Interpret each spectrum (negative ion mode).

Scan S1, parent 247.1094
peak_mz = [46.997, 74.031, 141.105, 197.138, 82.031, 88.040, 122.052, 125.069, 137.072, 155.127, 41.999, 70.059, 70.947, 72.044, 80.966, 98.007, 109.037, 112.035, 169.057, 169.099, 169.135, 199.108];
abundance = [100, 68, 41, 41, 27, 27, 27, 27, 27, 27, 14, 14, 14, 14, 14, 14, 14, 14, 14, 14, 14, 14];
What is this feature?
By mass alone: 88.040 C3H6NO2-, 72.044 C3H6NO-. The spectrum may be mixed. Observed at 224 s.

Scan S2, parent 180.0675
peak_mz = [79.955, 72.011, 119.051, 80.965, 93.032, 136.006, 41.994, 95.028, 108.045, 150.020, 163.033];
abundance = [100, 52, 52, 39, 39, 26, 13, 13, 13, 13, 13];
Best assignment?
The ion is C9H10NO3-. May be an in-source fragment. Some main peaks are unassigned, so the spectrum may be mixed. Observed at 224 s.

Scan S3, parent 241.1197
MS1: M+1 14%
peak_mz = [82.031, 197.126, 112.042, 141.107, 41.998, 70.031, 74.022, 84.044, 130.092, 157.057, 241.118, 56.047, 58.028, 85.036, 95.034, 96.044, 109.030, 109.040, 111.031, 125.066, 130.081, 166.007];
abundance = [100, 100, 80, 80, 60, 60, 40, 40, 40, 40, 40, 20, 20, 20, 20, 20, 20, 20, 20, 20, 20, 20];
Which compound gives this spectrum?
The ion is C11H17N2O4-. This scan alone may not settle the call. Some main peaks are unassigned, so the spectrum may be mixed. Observed at 223 s.

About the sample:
Organism: Homo sapiens
Mass spectrometer: ABI Sciex 6600 TripleTOF
Strain: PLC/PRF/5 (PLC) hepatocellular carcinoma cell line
Genotype: wild type
Material: Cultured cells
This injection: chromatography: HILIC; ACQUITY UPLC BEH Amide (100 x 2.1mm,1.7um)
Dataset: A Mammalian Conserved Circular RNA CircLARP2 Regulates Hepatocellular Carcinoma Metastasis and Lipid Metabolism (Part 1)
